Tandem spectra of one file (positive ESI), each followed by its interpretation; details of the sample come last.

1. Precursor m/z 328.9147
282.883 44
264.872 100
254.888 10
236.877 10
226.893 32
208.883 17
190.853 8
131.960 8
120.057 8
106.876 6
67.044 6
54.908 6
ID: Likely inorganic or metal-containing ion. Confidence 0.80. RT 5 s.

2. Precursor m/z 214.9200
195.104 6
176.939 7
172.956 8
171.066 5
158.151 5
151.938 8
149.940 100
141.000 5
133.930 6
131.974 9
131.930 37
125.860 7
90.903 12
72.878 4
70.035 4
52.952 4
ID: Likely inorganic or metal-containing ion. Confidence 0.80. RT 312 s.

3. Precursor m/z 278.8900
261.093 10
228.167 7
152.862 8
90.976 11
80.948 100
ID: Likely inorganic or metal-containing ion. Confidence 0.65. RT 358 s.

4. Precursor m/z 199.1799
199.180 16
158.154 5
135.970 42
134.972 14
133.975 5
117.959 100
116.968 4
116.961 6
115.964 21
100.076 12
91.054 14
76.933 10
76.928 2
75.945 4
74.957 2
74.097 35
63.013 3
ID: C11H23N2O+; most likely C11H22N2O as [M+H]+. No structure assigned. Much of the strong signal is not assigned to this ion. RT 382 s.

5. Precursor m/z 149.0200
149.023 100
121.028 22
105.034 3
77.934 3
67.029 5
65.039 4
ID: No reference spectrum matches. No formula scored well. RT 402 s.

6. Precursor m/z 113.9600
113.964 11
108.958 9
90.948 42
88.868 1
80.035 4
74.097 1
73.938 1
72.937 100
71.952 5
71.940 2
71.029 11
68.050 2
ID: Likely inorganic or metal-containing ion. Confidence 0.80. RT 417 s.

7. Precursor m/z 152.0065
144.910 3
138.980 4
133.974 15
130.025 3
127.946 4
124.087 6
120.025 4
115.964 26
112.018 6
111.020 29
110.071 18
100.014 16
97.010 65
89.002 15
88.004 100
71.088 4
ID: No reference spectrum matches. No formula scored well. RT 568 s.

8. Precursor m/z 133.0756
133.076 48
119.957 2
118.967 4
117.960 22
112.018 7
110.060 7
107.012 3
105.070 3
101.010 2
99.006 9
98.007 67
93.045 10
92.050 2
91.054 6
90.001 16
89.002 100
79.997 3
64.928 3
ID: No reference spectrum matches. No formula scored well. RT 709 s.

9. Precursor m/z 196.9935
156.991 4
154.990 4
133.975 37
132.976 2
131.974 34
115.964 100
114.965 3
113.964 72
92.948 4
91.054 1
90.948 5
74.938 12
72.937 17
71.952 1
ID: Likely inorganic or metal-containing ion. Confidence 0.80. RT 715 s.

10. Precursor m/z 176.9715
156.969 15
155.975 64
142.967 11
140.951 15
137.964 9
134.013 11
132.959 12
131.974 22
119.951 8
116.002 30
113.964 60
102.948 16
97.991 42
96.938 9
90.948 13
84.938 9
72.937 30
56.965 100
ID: Likely inorganic or metal-containing ion. Confidence 0.80. RT 729 s.

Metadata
Mass spectrometer: Q Exactive
Study design: A practice dataset for characterizing human fecal extracts. Feces were resuspended in different solvents (acetonitrile or methanol) at two concentrations (5 and 50), with solvent controls, blank injections, washes and a standard mix.
Sample: run type: blank
Study: Fecal characterization test dataset
Accession: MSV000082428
